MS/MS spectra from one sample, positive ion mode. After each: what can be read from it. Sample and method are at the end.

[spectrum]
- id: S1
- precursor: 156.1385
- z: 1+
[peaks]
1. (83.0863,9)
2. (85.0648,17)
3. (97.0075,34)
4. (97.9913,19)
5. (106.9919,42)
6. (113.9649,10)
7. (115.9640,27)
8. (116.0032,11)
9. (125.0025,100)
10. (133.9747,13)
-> Tentative composition C9H18NO+. May be an in-source fragment. Much of the strong signal is not assigned to this ion. It comes off at 2.9 min.

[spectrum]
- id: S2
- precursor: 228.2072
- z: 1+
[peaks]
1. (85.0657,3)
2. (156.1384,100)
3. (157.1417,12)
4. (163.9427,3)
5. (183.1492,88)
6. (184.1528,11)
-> Tentative composition C12H26N3O+. Estimated probability 0.85. It comes off at 2.9 min.
Fragment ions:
156.1384 C9H18NO+ loss of C3H8N2
183.1492 C10H19N2O+ loss of C2H7N

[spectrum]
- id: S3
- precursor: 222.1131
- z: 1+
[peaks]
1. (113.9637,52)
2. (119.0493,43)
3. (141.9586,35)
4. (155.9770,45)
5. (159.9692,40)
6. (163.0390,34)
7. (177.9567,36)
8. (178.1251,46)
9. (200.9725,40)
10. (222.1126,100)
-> Tentative composition C12H16NO3+. Much of the strong signal is not assigned to this ion. It comes off at 2.9 min.

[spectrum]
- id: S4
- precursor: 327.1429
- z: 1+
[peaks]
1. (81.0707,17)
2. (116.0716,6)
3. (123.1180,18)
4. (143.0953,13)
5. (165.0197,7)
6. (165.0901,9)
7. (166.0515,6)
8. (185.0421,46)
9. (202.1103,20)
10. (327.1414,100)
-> Mass differences fit C6H10O5 to 165.0901. By mass alone: 116.0716 C5H10NO2+, 81.0707 C6H9+. Formula: undetermined. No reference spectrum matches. It comes off at 2.9 min.

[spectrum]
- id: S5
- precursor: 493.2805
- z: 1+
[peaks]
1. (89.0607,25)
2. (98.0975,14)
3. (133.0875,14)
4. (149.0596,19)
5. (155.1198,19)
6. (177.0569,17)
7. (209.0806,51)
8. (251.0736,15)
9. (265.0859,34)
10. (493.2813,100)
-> Likely formula C28H36N4O4 ([M+H]+, ion C28H37N4O4+). A better scan would help confirm this. Estimated probability 0.74. It comes off at 2.9 min.
Ranked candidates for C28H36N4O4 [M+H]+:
O=C1C2c3cc(ccc3OC2c2ccc(O)cc2)C2CC(O)=NCCCN1CCCCNCCCN2, p=0.28
O=C1CC2NCCCNCCCCN(CCCN1)C(=O)C=Cc1ccc(O)c(c1)Oc1ccc2cc1, p=0.08
O=C1CC2NCCCNCCCCN(CCCN1)C(=O)C1c3c(cccc32)OC1c1ccc(O)cc1, p=0.04
other, p=0.60
Fragment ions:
149.0596 C9H9O2+
177.0569 C13H7N+•
209.0806 C11H13O4+
265.0859 C17H13O3+
493.2813 precursor

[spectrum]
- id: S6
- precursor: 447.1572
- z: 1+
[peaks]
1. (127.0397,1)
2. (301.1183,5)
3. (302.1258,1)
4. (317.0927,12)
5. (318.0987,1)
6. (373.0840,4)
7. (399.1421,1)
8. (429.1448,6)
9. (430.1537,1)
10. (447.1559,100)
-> Tentative composition C20H28N2NaO6S+. A better scan would help confirm this. Estimated probability 0.73. It comes off at 3.0 min.
Fragment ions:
127.0397 C6H7O3+
317.0927 C14H18N2NaO3S+
373.0840 C16H18N2NaO5S+ loss of C4H10O
429.1448 C20H26N2NaO5S+ loss of H2O
447.1559 precursor

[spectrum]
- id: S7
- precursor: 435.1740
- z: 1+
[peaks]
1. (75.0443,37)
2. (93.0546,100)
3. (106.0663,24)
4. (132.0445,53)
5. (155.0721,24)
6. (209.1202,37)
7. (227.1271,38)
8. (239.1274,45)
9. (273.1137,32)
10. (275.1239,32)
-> By mass alone: 93.0546 C3H9O3+, 75.0443 C3H7O2+. Formula: undetermined. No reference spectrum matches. It comes off at 2.8 min.

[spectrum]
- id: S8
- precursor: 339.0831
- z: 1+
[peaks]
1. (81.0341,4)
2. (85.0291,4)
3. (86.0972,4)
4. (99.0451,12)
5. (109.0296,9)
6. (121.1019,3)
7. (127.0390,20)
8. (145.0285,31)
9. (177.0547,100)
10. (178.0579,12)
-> Likely formula C17H16O6 ([M+Na]+, ion C17H16NaO6+). Another ion of the same compound would help confirm this. Estimated probability 0.87. It comes off at 2.9 min.
Fragment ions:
81.0341 C5H5O+
99.0451 C5H7O2+
127.0390 C6H7O3+
145.0285 C9H5O2+
177.0547 C10H9O3+

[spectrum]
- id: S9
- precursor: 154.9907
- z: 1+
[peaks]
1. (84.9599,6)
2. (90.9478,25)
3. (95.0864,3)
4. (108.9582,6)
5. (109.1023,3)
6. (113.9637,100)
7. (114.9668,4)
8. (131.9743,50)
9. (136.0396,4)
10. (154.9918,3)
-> Reads as inorganic or metal-containing ion. Estimated probability 0.80. It comes off at 3.0 min.

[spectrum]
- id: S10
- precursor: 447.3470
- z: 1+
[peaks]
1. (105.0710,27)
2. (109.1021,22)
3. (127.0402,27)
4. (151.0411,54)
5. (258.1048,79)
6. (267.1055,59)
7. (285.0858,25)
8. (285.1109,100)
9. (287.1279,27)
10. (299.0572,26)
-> Tentative composition C28H47O4+. A better scan would help confirm this. Much of the strong signal is not assigned to this ion. It comes off at 2.8 min.

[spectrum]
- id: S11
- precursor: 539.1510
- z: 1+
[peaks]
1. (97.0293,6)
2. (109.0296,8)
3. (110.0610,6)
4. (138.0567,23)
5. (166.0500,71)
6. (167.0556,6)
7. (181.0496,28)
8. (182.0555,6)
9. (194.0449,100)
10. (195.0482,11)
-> Tentative composition C23H27N2O13+. Estimated probability 0.64. It comes off at 2.9 min.
Fragment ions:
97.0293 C5H5O2+
110.0610 C6H8NO+
166.0500 C8H8NO3+
181.0496 C9H9O4+
194.0449 C9H8NO4+

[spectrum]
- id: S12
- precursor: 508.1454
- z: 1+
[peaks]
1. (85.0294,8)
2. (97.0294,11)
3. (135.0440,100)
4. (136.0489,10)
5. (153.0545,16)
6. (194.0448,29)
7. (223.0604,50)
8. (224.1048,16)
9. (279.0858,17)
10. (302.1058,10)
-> Tentative composition C23H26NO12+. Estimated probability 0.56. It comes off at 2.8 min.
Fragment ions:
85.0294 C4H5O2+
97.0294 C5H5O2+
135.0440 C8H7O2+
153.0545 C8H9O3+
194.0448 C9H8NO4+
223.0604 C11H11O5+
224.1048 C12H16O4+•
279.0858 C14H15O6+

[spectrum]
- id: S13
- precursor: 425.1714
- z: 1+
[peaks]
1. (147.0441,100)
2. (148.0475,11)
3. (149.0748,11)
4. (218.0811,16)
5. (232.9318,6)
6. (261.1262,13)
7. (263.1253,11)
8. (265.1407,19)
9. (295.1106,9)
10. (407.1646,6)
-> Formula: undetermined. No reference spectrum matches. It comes off at 3.0 min.

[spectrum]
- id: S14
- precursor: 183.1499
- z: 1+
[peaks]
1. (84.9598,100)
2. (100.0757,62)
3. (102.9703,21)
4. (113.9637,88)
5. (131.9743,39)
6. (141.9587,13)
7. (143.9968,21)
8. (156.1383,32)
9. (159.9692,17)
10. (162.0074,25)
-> Composition C10H19N2O+; not identified further. A better scan would help confirm this. Much of the strong signal is not assigned to this ion. It comes off at 3.0 min.

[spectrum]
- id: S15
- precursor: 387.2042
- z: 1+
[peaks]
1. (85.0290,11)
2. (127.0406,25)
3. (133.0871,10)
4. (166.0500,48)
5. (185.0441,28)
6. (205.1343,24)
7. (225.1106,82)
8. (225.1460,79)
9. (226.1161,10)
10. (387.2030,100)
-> By mass alone: 85.0290 C4H5O2+. Formula: undetermined. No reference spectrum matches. It comes off at 2.9 min.

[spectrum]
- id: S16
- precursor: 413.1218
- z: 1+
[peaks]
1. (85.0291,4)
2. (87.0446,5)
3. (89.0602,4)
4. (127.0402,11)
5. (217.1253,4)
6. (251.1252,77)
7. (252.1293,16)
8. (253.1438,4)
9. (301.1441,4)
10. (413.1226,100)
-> Tentative composition C20H22NaO8+. A better scan would help confirm this. It comes off at 2.8 min.

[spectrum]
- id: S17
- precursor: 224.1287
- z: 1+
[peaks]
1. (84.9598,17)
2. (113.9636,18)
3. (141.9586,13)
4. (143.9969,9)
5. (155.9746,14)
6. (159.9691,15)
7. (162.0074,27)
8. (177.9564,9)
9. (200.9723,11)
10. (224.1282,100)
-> Tentative composition C12H18NO3+. This spectrum alone may not be enough to confirm it. Much of the strong signal is not assigned to this ion. It comes off at 3.0 min.

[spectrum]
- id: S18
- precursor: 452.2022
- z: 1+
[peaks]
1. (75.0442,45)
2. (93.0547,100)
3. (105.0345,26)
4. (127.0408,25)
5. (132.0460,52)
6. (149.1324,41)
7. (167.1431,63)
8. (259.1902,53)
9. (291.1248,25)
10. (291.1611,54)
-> Tentative composition C21H30N3O8+. A better scan would help confirm this. Estimated probability 0.71. It comes off at 3.0 min.
Ranked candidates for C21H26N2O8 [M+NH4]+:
O=C(Nc1ccc(Cc2ccc(NC(=O)OCC(O)CO)cc2)cc1)OCC(O)CO (in silico), p=0.12
other, p=0.88
Fragment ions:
75.0442 C3H7O2+
93.0547 C3H9O3+
105.0345 C7H5O+
127.0408 C9H5N+•
149.1324 C11H17+
167.1431 C11H19O+
291.1248 C19H17NO2+•
291.1611 C20H21NO+•

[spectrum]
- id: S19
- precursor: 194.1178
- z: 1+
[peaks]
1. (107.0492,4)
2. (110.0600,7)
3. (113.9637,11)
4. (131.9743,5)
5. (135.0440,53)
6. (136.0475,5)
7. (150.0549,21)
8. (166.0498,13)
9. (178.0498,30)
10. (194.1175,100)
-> Likely formula C11H15NO2 ([M+H]+, ion C11H16NO2+). Estimated probability 0.72. It comes off at 2.8 min.
Fragment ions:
107.0492 C7H7O+ loss of C4H9NO
110.0600 C6H8NO+ loss of C5H8O
135.0440 C8H7O2+ loss of C3H9N
150.0549 C8H8NO2+ loss of C3H8
194.1175 precursor

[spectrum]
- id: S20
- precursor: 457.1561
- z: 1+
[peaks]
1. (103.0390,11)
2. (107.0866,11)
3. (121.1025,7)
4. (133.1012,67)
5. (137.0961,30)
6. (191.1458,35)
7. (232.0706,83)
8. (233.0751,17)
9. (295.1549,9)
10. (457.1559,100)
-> Tentative composition C21H26N2NaO8+. Another ion of the same compound would help confirm this. Estimated probability 0.56. It comes off at 3.0 min.
Fragment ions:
103.0390 C4H7O3+
133.1012 C10H13+
137.0961 C9H13O+
232.0706 C11H13NaO4+•
295.1549 C16H23O5+
457.1559 precursor

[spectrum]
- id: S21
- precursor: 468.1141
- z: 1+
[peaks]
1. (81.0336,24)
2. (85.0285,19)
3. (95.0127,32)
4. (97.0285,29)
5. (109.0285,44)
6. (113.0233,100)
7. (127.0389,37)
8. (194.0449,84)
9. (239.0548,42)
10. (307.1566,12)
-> Tentative composition C20H22NO12+. Estimated probability 0.58. It comes off at 3.0 min.
Ranked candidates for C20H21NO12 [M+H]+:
COc1ccc2c(c1)OC(OC1OC(COC(=O)c3ccco3)C(O)C(O)C1O)C(=O)N2O (in silico), p=0.14
other, p=0.86
Fragment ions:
81.0336 C5H5O+
85.0285 C4H5O2+
95.0127 C5H3O2+
97.0285 C5H5O2+
109.0285 C6H5O2+
113.0233 C5H5O3+
127.0389 C6H7O3+
194.0449 C9H8NO4+
239.0548 C11H11O6+

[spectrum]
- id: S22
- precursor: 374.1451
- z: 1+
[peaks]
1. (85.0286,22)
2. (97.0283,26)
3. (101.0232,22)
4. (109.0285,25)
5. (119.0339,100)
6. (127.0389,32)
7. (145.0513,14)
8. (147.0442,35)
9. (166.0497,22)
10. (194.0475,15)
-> Tentative composition C16H24NO9+. Estimated probability 0.89. It comes off at 2.8 min.
Fragment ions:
85.0286 C4H5O2+
97.0283 C5H5O2+
101.0232 C4H5O3+
109.0285 C6H5O2+
119.0339 C4H7O4+
127.0389 C6H7O3+
147.0442 C9H7O2+
166.0497 C8H8NO3+

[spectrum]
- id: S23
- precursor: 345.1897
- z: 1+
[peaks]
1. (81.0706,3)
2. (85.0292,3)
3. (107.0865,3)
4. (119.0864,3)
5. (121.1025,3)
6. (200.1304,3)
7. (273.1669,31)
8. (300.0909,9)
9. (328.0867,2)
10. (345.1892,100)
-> Likely formula C15H30O7 ([M+Na]+, ion C15H30NaO7+). A better scan would help confirm this. Estimated probability 0.90. It comes off at 2.9 min.
Ranked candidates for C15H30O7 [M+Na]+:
CCCCOCCOCCOCCOCCOCCC(=O)O, p=0.44
other, p=0.56
Fragment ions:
81.0706 C6H9+
85.0292 C4H5O2+
107.0865 C8H11+
119.0864 C9H11+
273.1669 C12H26NaO5+ loss of C3H4O2
345.1892 precursor

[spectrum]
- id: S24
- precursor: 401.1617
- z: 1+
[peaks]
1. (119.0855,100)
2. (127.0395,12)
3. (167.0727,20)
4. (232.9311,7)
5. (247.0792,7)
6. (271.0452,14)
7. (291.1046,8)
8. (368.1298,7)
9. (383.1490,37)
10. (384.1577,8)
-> By mass alone: 127.0395 C6H7O3+, 119.0855 C9H11+. Formula: undetermined. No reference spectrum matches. It comes off at 2.9 min.

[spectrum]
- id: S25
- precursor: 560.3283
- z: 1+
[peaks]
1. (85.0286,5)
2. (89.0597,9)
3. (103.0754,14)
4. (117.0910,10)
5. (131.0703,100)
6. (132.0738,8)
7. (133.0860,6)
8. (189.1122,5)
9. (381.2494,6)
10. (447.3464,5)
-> Tentative composition C24H50NO13+. Estimated probability 0.68. It comes off at 2.8 min.
Fragment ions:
85.0286 C4H5O2+
89.0597 C4H9O2+
103.0754 C5H11O2+
117.0910 C6H13O2+
131.0703 C6H11O3+
133.0860 C6H13O3+
189.1122 C9H17O4+
381.2494 C18H37O8+

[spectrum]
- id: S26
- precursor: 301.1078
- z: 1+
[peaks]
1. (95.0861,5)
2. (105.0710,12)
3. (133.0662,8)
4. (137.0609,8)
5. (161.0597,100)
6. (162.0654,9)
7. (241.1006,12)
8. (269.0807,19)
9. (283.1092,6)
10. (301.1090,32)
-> Mass differences fit CH4O to 269.0807. By mass alone: 95.0861 C7H11+. Formula: undetermined. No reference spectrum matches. It comes off at 3.0 min.

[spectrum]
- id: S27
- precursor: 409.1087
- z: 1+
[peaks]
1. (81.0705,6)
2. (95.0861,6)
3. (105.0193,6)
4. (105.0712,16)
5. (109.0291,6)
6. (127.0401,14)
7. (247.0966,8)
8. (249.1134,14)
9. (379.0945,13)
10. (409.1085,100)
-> By mass alone: 109.0291 C6H5O2+, 95.0861 C7H11+, 81.0705 C6H9+. Formula: undetermined. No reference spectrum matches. It comes off at 2.8 min.

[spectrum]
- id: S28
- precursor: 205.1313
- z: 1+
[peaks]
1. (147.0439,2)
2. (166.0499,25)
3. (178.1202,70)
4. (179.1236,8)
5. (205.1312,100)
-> Tentative composition C10H18N2NaO+. Estimated probability 0.64. It comes off at 2.9 min.
Fragment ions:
178.1202 C9H17NNaO+ loss of HCN
205.1312 precursor

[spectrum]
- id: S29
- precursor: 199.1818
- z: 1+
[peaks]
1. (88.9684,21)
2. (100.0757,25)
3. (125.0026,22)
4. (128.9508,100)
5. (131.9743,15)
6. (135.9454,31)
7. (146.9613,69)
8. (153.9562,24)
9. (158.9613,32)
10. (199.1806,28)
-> Tentative composition C11H23N2O+. This spectrum alone may not be enough to confirm it. Much of the strong signal is not assigned to this ion. It comes off at 3.0 min.

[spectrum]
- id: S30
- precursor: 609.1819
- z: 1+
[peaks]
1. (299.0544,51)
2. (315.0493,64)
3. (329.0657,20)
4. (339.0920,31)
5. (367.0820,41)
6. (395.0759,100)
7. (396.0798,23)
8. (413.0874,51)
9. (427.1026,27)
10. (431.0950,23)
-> Composition C28H33O15+; not identified further. Likely class: Flavonoids. Estimated probability 0.99. It comes off at 3.0 min.
Fragment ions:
299.0544 C16H11O6+
315.0493 C16H11O7+
329.0657 C17H13O7+
339.0920 C12H19O11+
367.0820 C20H15O7+
413.0874 C21H17O9+
427.1026 C22H19O9+
431.0950 C21H19O10+

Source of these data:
Species: Zea mays with Bacillus subtilis
Mass spectrometer: Q-Exactive
Study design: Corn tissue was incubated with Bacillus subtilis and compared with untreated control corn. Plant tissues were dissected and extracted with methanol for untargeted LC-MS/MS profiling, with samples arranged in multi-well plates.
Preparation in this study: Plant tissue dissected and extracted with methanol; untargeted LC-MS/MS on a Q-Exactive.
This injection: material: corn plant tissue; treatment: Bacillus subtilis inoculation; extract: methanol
Title: Corn-Bacillus Interaction V
MassIVE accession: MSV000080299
